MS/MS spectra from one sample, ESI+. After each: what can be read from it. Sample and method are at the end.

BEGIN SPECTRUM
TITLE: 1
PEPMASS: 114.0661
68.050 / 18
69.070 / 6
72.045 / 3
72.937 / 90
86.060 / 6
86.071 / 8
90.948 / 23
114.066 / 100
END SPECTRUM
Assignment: Tentative composition C4H8N3O+. Observed at 2.7 min.

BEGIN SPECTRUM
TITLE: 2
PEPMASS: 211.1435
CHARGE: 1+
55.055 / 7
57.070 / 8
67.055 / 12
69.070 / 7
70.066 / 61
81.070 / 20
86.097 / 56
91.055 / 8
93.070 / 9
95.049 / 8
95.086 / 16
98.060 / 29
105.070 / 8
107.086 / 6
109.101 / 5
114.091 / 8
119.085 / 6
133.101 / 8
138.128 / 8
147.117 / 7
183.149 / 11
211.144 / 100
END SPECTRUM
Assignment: Likely Cyclo(proline-leucine), CC(C)CC1NC(=O)C2CCCN2C1=O or a close isomer (C11H18N2O2, [M+H]+). Class: Carboxylic acids and derivatives. Observed at 2.6 min.
Chance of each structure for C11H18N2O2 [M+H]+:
  Cyclo(proline-leucine), CC(C)CC1NC(=O)C2CCCN2C1=O (0.48)
  none of these (0.52)
Annotated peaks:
  m/z 211.144 C11H19N2O2+ (precursor)
  m/z 183.149 C10H19N2O+ (loss of CO)
  m/z 138.128 C9H16N+ (loss of C2H3NO2)
  m/z 133.101 C10H13+ (loss of CH6N2O2)
  m/z 119.085 C9H11+ (loss of C2H8N2O2)
  m/z 114.091 C6H12NO+ (loss of C5H7NO)
  m/z 109.101 C8H13+ (loss of C3H6N2O2)
  m/z 107.086 C8H11+ (loss of C3H8N2O2)
  m/z 105.070 C8H9+ (loss of C3H10N2O2)
  m/z 98.060 C5H8NO+ (loss of C6H11NO)
  m/z 95.086 C7H11+ (loss of C4H8N2O2)
  m/z 95.049 C6H7O+ (loss of C5H12N2O)
  m/z 93.070 C7H9+ (loss of C4H10N2O2)
  m/z 91.055 C7H7+ (loss of C4H12N2O2)
  m/z 86.097 C5H12N+ (loss of C6H7NO2)
  m/z 81.070 C6H9+ (loss of C5H10N2O2)
  m/z 70.066 C4H8N+ (loss of C7H11NO2)
  m/z 69.070 C5H9+ (loss of C6H10N2O2)
  m/z 67.055 C5H7+ (loss of C6H12N2O2)
  m/z 57.070 C4H9+ (loss of C7H10N2O2)
  m/z 55.055 C4H7+ (loss of C7H12N2O2)

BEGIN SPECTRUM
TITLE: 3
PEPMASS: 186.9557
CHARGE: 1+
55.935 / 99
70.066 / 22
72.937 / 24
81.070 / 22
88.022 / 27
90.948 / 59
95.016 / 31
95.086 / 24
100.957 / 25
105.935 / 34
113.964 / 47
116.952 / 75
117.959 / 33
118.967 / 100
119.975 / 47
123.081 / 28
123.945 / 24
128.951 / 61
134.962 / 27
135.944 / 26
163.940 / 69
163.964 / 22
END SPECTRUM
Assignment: Likely inorganic or metal-containing ion. Observed at 2.7 min.

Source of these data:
Mass spectrometer: Q Exactive Plus
Preparation in this study: Standard at 10 uM in 100% LC-MS-grade methanol, run on a C8 column, Q Exactive Plus.
Run details: extract: 100% LC-MS-grade methanol; method: C8 column, Q Exactive Plus; dose: 10 uM; material: octadecenamide; run type: standard
Project: Wildling Project Octadecenamide Standard
